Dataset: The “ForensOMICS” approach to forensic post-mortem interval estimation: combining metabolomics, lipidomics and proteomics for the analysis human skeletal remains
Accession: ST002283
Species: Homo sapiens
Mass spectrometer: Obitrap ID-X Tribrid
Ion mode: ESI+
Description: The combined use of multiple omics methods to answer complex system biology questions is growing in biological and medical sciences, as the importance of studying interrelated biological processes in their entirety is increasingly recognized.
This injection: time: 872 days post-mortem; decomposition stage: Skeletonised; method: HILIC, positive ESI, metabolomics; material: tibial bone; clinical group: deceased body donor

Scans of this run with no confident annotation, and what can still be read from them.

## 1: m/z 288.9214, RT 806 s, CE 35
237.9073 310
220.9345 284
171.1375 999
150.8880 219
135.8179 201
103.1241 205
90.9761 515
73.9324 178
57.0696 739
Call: No confident formula. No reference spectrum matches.

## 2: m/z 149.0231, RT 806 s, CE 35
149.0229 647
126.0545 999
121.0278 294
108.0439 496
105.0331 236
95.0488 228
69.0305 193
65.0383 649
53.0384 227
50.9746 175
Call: Composition C8H5O3+; not identified further. The spectrum may be mixed.

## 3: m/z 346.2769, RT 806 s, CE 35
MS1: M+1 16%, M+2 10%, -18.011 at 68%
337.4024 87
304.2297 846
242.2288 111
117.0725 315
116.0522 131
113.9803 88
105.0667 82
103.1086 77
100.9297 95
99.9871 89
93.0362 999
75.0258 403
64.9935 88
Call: Mass differences fit C3H6 to 304.2297. Tentative formulas, best first: C19H40NO2S+, score 0.32. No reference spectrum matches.

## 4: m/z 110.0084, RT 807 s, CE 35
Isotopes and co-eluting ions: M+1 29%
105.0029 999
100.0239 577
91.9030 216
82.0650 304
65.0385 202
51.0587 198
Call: Likely magnesium adduct ion: MgC3H4NO2+. This scan alone may not settle the call.

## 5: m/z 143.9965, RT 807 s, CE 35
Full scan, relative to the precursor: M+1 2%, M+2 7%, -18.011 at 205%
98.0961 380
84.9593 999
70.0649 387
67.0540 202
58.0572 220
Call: Reads as inorganic or metal-containing ion. This scan alone may not settle the call.

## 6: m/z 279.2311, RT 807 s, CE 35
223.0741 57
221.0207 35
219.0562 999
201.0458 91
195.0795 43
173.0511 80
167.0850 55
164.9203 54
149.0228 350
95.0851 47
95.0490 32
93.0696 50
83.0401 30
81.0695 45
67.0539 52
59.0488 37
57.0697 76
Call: Composition C18H31O2+; not identified further. This scan alone may not settle the call. Much of the strong signal is not assigned to this ion. The spectrum may be mixed.

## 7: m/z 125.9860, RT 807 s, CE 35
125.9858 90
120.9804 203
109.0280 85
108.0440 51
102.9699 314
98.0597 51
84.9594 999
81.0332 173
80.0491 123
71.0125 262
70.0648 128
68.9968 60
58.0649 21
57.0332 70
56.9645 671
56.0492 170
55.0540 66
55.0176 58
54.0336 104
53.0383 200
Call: Likely calcium adduct ion: CaC3H4NO2+. The spectrum may be mixed.

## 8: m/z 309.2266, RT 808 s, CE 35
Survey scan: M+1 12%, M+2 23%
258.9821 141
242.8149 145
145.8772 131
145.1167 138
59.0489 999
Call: [M+H]+ of C15H32O6; best candidate, uncertain: PPG (5), CC(O)COC(C)COC(C)COC(C)COC(C)CO.
Annotated peaks: 59.0489 C3H7O+
Candidates for C15H32O6 [M+H]+, with the chance of each: PPG (5), CC(O)COC(C)COC(C)COC(C)COC(C)CO (0.51); something else (0.49)
